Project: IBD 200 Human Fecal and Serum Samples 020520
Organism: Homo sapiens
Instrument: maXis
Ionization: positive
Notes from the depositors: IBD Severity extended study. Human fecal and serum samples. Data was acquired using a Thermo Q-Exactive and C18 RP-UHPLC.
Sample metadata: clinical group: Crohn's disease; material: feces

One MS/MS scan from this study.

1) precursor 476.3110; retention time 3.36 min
84.0806	37
86.0960	34
89.0613	100	C4H9O2+
130.1123	22
133.0860	85	C6H13O3+
173.1300	26
Tentative composition C20H46NO11+. (p = 0.73)
